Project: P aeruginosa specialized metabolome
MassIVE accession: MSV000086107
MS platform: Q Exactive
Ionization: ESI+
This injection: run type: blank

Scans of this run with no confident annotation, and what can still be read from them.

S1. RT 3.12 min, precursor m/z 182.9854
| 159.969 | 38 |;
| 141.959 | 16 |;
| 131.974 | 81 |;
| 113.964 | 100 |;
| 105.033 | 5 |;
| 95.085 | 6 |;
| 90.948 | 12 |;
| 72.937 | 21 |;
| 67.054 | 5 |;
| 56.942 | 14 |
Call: Likely inorganic or metal-containing ion. Estimated probability 0.80.

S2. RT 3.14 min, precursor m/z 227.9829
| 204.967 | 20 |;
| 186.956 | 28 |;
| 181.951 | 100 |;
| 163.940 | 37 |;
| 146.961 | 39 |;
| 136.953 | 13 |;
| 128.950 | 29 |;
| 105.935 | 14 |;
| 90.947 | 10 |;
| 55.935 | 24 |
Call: Likely inorganic or metal-containing ion. Estimated probability 0.80.

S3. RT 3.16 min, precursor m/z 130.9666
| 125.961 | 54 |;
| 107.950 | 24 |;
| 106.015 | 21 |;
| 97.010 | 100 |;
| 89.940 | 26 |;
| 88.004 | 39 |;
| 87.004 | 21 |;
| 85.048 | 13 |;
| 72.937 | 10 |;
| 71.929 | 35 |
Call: Reads as iron adduct ion (FeC2H5NO2+). Estimated probability 0.97.

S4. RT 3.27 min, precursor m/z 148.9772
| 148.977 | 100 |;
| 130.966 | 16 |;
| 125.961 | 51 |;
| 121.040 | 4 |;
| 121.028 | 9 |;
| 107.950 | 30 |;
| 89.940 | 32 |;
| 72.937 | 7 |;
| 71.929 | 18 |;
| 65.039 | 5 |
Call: Likely inorganic or metal-containing ion. Estimated probability 0.80.

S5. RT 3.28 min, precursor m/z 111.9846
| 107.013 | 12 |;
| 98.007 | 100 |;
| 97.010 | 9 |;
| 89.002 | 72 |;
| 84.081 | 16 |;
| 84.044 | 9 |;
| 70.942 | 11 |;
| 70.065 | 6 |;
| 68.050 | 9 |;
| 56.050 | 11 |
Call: No formula scored well. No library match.

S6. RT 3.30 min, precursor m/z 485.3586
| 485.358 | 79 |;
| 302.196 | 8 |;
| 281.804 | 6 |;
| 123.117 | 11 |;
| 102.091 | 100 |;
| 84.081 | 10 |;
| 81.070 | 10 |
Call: [M+H]+ of C26H48N2O6, probably CC1(C)CC(OC(=O)CCC(=O)OC2CC(C)(C)N(CCO)C(C)(C)C2)CC(C)(C)N1CCO. Class: Piperidines. Estimated probability 0.71.
Ranked candidates for C26H48N2O6 [M+H]+: CC1(C)CC(OC(=O)CCC(=O)OC2CC(C)(C)N(CCO)C(C)(C)C2)CC(C)(C)N1CCO (0.71) | CCON1C(C)(C)CC(OC(=O)CCC(=O)OC2CC(C)(C)N(OCC)C(C)(C)C2)CC1(C)C (0.04) | none of these (0.25)
Annotated peaks: m/z 81.070 C6H9+ | m/z 84.081 C5H10N+ tetrahydropyridinium (piperidine type) | m/z 102.091 C5H12NO+ | m/z 123.117 C9H15+ | m/z 302.196 C15H28NO5+ | m/z 485.358 C26H49N2O6+ (precursor)

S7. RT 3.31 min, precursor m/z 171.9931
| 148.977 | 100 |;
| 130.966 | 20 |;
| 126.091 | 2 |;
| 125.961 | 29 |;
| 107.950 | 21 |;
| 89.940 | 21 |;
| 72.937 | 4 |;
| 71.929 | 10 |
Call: Likely inorganic or metal-containing ion. Estimated probability 0.80.

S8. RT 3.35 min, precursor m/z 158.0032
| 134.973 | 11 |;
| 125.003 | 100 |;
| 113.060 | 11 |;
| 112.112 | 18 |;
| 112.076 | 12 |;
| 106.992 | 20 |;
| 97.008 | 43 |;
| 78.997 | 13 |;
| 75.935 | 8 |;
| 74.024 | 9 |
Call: No formula scored well. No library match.

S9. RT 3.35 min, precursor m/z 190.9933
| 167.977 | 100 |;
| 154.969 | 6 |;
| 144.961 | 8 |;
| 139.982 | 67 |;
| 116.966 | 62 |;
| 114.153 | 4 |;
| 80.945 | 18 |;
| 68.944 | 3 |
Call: Likely inorganic or metal-containing ion. Estimated probability 0.80.

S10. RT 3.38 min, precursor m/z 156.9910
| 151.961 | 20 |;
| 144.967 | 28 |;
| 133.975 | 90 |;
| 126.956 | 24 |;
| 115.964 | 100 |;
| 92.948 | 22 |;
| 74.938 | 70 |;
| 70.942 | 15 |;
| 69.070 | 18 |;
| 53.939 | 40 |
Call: Likely inorganic or metal-containing ion. Estimated probability 0.80.

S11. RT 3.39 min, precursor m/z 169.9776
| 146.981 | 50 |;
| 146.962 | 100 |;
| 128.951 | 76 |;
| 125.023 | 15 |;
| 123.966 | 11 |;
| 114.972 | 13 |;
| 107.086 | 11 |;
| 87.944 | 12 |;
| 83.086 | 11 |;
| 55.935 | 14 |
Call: Likely inorganic or metal-containing ion. Estimated probability 0.80.

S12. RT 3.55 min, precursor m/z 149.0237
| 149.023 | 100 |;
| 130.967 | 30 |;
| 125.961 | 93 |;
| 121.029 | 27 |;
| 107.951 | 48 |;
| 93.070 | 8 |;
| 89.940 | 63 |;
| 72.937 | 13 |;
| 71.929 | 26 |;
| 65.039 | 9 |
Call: Likely inorganic or metal-containing ion. Estimated probability 0.80.

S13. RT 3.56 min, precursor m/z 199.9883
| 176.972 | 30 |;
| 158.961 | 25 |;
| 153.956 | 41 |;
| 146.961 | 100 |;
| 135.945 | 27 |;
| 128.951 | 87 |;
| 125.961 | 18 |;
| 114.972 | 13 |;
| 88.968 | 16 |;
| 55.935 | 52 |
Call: Likely inorganic or metal-containing ion. Estimated probability 0.80.

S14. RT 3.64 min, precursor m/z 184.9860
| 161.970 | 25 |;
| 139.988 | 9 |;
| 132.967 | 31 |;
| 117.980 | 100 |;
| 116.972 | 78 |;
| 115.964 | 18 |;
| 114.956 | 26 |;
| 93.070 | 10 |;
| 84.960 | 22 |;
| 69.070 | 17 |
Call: Likely inorganic or metal-containing ion. Estimated probability 0.80.

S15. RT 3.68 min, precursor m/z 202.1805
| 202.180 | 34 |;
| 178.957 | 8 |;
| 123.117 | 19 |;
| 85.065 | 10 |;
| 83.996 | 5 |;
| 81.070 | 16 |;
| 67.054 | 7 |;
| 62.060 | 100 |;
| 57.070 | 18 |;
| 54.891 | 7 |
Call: [M+H]+ of C11H23NO2, probably 4-Hydroxy-1-(2-hydroxyethyl)-2,2,6,6-tetramethylpiperidine, CC1(C)CC(O)CC(C)(C)N1CCO. Estimated probability 0.84.
Ranked candidates for C11H23NO2 [M+H]+: 4-Hydroxy-1-(2-hydroxyethyl)-2,2,6,6-tetramethylpiperidine, CC1(C)CC(O)CC(C)(C)N1CCO (0.84) | none of these (0.16)
Annotated peaks: m/z 57.070 C4H9+ | m/z 62.060 C2H8NO+ | m/z 67.054 C5H7+ | m/z 81.070 C6H9+ | m/z 85.065 C5H9O+ | m/z 123.117 C9H15+ (loss of C2H9NO2) | m/z 202.180 C11H24NO2+ (precursor)

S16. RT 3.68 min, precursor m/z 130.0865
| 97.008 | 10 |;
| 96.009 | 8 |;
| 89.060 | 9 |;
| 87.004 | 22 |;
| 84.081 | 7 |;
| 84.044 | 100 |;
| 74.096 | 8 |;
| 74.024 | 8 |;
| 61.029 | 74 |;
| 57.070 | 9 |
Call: Likely formula C6H11NO2 ([M+H]+, ion C6H12NO2+). Estimated probability 0.74.
Annotated peaks: m/z 57.070 C4H9+ (loss of C2H3NO2) | m/z 61.029 C2H5O2+ (loss of C4H7N) | m/z 74.024 C2H4NO2+ (loss of C4H8) | m/z 74.096 C4H12N+ (loss of C2O2) | m/z 84.044 C4H6NO+ (loss of C2H6O) | m/z 84.081 C5H10N+ (loss of CH2O2) | m/z 89.060 C4H9O2+ (loss of C2H3N)

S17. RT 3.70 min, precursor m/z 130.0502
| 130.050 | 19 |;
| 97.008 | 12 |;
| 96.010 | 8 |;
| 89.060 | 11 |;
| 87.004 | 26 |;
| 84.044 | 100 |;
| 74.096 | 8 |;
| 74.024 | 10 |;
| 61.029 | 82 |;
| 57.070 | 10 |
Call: Likely formula C5H7NO3 ([M+H]+, ion C5H8NO3+). Estimated probability 0.86.
Annotated peaks: m/z 61.029 C2H5O2+ (loss of C3H3NO) | m/z 74.024 C2H4NO2+ (loss of C3H4O) | m/z 84.044 C4H6NO+ (loss of CH2O2) | m/z 130.050 C5H8NO3+ (precursor)

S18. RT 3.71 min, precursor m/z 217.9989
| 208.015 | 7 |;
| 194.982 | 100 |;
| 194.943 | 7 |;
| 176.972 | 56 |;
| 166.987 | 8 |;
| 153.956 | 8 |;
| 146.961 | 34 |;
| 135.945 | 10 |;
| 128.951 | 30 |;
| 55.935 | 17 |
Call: Likely inorganic or metal-containing ion. Estimated probability 0.80.

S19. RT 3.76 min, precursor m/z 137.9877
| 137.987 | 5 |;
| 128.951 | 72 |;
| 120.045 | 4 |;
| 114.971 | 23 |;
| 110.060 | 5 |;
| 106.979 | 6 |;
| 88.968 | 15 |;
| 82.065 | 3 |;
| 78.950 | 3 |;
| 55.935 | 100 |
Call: Likely inorganic or metal-containing ion. Estimated probability 0.80.

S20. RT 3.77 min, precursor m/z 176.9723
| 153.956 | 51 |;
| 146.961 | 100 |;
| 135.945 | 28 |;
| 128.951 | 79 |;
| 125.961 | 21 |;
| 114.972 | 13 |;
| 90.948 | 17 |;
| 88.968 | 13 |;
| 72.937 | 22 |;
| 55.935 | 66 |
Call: Likely inorganic or metal-containing ion. Estimated probability 0.80.

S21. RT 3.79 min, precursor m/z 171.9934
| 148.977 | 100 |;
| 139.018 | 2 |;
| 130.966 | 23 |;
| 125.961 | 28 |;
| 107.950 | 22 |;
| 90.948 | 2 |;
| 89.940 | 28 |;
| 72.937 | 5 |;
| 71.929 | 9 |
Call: Likely inorganic or metal-containing ion. Estimated probability 0.80.

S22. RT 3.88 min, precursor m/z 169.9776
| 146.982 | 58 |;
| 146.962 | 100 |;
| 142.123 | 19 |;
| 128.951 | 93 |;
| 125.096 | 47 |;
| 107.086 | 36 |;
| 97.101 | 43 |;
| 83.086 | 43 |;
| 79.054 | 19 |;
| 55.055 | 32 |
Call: Likely inorganic or metal-containing ion. A better scan would help confirm this. Estimated probability 0.78.

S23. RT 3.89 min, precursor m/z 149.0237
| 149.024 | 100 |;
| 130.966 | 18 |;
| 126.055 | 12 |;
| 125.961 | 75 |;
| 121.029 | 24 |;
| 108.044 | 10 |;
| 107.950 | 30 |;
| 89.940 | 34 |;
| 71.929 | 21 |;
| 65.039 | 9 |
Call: Likely inorganic or metal-containing ion. Estimated probability 0.80.

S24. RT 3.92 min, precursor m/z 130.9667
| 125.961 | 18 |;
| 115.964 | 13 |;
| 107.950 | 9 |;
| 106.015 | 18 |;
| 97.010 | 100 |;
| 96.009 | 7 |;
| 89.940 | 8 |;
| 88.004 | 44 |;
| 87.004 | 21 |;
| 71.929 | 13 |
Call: Reads as iron adduct ion (FeC2H5NO2+). Estimated probability 0.97.

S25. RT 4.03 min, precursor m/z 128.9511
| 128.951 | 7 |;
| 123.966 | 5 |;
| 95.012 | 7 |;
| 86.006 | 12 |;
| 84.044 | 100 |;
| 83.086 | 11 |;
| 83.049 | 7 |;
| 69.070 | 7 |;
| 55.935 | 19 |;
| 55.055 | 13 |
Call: Tentative composition C2H3Cl2O2+. The call may need more than this one scan. Some main peaks are unassigned, so the spectrum may be mixed.

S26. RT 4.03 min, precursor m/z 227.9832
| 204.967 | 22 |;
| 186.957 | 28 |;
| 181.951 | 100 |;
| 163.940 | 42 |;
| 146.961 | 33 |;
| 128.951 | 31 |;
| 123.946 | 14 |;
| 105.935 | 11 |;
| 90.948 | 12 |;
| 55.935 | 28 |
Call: Likely inorganic or metal-containing ion. Estimated probability 0.80.

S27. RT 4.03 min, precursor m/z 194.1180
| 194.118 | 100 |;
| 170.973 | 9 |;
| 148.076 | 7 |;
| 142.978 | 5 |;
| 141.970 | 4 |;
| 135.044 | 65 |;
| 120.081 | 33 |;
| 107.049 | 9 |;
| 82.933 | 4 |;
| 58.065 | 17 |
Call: Tentatively (4-carboxyphenyl)methyl-trimethylazanium, C[N+](C)(C)Cc1ccc(C(=O)O)cc1 (C11H16NO2, [M]+). Estimated probability 0.53.
Ranked candidates for C11H16NO2 [M]+: (4-carboxyphenyl)methyl-trimethylazanium, C[N+](C)(C)Cc1ccc(C(=O)O)cc1 (0.53) | (3-carboxyphenyl)methyl-trimethylazanium, C[N+](C)(C)Cc1cccc(C(=O)O)c1 (0.06) | none of these (0.41)
Annotated peaks: m/z 58.065 C3H8N+ | m/z 107.049 C7H7O+ (loss of C4H9NO) | m/z 120.081 C8H10N+ (loss of C3H6O2) | m/z 135.044 C8H7O2+ (loss of C3H9N) | m/z 148.076 C9H10NO+ (loss of C2H6O) | m/z 194.118 C11H16NO2+ (precursor)

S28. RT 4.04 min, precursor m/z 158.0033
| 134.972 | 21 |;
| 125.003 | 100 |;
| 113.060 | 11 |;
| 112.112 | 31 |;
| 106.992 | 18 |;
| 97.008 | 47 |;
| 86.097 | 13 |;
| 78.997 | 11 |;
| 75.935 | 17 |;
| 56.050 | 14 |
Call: No formula scored well. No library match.

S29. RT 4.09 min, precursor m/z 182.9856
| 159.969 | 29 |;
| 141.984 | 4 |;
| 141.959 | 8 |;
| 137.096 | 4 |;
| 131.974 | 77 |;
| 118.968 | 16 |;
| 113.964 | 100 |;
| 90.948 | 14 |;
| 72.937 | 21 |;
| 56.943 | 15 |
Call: Likely inorganic or metal-containing ion. Estimated probability 0.80.

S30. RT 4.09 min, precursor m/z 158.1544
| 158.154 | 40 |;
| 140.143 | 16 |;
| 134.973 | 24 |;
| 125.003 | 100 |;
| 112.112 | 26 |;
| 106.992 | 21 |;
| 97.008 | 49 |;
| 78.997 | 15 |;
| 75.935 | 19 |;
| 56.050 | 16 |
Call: Likely formula C9H19NO ([M+H]+, ion C9H20NO+). Some main peaks are unassigned, so the spectrum may be mixed.
